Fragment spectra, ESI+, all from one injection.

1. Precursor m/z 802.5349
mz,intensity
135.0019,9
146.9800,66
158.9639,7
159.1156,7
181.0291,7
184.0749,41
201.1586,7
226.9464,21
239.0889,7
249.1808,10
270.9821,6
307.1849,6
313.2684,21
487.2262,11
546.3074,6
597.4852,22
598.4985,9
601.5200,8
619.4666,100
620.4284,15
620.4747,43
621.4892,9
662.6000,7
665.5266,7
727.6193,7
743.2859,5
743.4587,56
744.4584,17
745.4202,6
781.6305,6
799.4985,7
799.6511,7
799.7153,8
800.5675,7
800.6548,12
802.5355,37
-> Probably PC 38:8, C46H76NO8P, as [M+H]+. Confidence 0.76. It comes off at 658 s.
Assigned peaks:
- m/z 802.5355 C46H77NO8P+ (precursor)
- m/z 744.4584 C42H67NO8P+ loss of C4H10
- m/z 743.4587 C43H68O8P+ loss of C3H9N
- m/z 665.5266 C40H74O5P+
- m/z 601.5200 C39H69O4+
- m/z 487.2262 C27H36O6P+
- m/z 239.0889 C12H15O5+
- m/z 184.0749 C12H10NO+
- m/z 159.1156 C12H15+

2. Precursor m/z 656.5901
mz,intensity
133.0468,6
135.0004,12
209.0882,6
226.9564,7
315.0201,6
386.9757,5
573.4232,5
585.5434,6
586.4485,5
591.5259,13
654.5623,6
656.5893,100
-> Tentative composition C41H79NNaO3+. This ion alone may not settle the call. It comes off at 664 s.

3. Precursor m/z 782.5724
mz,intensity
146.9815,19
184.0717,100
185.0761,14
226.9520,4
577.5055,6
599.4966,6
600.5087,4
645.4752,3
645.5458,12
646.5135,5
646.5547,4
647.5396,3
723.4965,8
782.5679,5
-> Tentative composition C44H81NO8P+. Confidence 0.55. It comes off at 665 s.
Assigned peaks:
- m/z 782.5679 C44H81NO8P+ (precursor)
- m/z 723.4965 C41H72O8P+ loss of C3H9N
- m/z 646.5547 C37H77NO5P+
- m/z 645.5458 C41H73O5+
- m/z 184.0717 C5H15NO4P+

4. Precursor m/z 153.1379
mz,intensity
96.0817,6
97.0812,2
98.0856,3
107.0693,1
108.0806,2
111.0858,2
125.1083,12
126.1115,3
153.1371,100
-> Composition C9H17N2+; not identified further. A better scan would help confirm this. It comes off at 665 s.

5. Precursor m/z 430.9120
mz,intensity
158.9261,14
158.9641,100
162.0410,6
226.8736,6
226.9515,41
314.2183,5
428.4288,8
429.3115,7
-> Likely inorganic or metal-containing ion. Confidence 0.80. It comes off at 670 s.

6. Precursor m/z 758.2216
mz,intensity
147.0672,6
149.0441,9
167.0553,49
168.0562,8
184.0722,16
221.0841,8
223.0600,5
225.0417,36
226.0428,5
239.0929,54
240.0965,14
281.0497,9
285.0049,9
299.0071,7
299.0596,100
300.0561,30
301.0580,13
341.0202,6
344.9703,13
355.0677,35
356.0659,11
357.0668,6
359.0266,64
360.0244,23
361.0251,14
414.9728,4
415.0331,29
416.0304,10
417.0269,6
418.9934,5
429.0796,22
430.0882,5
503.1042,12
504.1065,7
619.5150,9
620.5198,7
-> Likely siloxane background ion. Confidence 0.95. It comes off at 671 s.

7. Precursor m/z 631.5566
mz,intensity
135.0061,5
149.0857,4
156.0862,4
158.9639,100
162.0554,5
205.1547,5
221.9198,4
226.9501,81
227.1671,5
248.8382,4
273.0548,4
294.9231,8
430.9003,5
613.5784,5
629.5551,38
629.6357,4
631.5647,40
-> Likely inorganic or metal-containing ion. A better scan would help confirm this. Confidence 0.76. It comes off at 678 s.

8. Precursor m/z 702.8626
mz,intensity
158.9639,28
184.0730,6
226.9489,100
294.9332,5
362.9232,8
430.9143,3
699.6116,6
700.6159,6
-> Reads as salt cluster ion (C10O10F15Na6+). Confidence 0.64. It comes off at 681 s.

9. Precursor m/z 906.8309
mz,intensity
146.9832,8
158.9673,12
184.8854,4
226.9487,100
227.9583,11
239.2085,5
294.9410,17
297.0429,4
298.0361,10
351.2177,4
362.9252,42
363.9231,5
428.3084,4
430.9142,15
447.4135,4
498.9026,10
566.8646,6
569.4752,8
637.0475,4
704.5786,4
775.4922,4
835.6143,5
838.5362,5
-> Reads as salt cluster ion (C13H9O22F6Na12+). A better scan would help confirm this. Confidence 0.59. It comes off at 683 s.

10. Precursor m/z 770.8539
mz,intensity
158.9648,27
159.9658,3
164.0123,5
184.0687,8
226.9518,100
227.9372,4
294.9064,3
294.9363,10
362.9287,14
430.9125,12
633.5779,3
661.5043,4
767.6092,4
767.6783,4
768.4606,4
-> Reads as salt cluster ion (C11H7O18F6Na10+). Confidence 0.90. It comes off at 684 s.

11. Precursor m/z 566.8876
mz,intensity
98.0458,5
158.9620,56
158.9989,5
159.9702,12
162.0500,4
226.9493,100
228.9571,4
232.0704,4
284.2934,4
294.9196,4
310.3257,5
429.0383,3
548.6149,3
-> Likely inorganic or metal-containing ion. Confidence 0.80. It comes off at 687 s.

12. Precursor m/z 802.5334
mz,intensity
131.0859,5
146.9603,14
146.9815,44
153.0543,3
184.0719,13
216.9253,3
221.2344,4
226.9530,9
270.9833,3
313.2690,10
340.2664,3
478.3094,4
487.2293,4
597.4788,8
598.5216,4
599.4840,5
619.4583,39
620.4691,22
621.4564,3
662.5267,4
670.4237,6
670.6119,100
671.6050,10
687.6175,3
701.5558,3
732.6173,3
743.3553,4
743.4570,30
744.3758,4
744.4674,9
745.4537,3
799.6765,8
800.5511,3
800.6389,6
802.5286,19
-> Tentative composition C46H77NO8P+. Much of the strong signal is not assigned to this ion. It comes off at 688 s.

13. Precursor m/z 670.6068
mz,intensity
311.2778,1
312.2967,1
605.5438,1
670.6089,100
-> Tentative composition C44H80NO3+. A better scan would help confirm this. It comes off at 690 s.

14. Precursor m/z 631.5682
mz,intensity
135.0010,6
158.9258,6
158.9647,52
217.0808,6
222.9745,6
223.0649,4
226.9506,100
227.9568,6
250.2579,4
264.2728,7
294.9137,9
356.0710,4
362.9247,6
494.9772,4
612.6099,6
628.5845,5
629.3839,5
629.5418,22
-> Likely inorganic or metal-containing ion. Confidence 0.80. It comes off at 706 s.

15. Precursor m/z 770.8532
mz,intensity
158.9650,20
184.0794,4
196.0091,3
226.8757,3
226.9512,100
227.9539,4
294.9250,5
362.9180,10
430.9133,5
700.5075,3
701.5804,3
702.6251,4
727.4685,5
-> Reads as salt cluster ion (C11H7O18F6Na10+). Confidence 0.90. It comes off at 712 s.

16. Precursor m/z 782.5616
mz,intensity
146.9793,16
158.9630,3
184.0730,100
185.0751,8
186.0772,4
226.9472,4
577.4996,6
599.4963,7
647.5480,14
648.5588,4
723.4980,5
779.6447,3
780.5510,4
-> Tentative composition C42H82NNaO8P+. A better scan would help confirm this. Confidence 0.86. It comes off at 714 s.

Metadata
Source given for the study: animalia
Mass spectrometer: maXis
Preparation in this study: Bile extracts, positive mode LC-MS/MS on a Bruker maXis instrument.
Material: bile
Method: positive mode LC-MS/MS, maXis
Dataset: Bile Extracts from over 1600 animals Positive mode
